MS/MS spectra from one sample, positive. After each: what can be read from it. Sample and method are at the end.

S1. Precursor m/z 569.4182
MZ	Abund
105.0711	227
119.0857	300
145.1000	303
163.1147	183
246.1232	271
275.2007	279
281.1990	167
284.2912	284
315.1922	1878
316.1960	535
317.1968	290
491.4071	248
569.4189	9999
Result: Best ion formula, uncertain: C34H58NaO5+. Another ion of the same compound would help confirm this. Eluted at 10.7 min.
Assigned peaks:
  119.0857 C9H11+
  145.1000 C11H13+
  275.2007 C18H27O2+
  315.1922 C18H28NaO3+
  569.4189 C34H58NaO5+ (precursor)

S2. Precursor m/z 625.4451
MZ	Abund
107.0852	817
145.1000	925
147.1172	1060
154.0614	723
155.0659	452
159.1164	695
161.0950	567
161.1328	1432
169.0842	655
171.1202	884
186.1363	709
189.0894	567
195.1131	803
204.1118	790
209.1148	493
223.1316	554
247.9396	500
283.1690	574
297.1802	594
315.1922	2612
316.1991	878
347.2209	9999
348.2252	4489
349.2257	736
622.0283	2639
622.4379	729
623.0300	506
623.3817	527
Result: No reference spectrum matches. No confident formula. Fragments with one fitting formula: 161.1328 C12H17+, 159.1164 C12H15+, 147.1172 C11H15+, 107.0852 C8H11+. Eluted at 10.7 min.

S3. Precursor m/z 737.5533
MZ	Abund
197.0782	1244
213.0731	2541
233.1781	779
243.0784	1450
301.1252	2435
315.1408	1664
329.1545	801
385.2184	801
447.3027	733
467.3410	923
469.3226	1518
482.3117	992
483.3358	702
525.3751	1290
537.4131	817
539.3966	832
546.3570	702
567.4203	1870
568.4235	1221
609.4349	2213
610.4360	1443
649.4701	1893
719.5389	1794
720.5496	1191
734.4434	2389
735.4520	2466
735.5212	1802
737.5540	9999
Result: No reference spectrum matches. No confident formula. Precursor loses H2O to 719.5389. Eluted at 11.0 min.

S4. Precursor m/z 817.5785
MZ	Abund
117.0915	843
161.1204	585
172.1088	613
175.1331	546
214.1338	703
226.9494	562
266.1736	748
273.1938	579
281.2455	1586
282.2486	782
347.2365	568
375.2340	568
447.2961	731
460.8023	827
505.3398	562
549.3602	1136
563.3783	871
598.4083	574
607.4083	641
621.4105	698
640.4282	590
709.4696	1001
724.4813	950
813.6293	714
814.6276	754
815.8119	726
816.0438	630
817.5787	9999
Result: Best ion formula, uncertain: C48H81O10+. The call may need more than this one scan. Eluted at 11.5 min.

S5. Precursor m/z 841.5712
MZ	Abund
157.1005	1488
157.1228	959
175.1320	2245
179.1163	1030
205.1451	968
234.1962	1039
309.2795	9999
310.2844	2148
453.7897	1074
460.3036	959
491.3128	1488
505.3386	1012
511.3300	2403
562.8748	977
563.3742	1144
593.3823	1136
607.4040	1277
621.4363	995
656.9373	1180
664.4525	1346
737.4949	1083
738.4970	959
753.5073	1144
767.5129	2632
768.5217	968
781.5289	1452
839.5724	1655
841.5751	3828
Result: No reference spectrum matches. No confident formula. Fragments with one fitting formula: 157.1228 C9H17O2+, 157.1005 C12H13+. Eluted at 12.3 min.

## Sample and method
Sample origin: Cyanobacteria
Instrument: maXis
Study: Cyanobacteria Plate 32 33 34
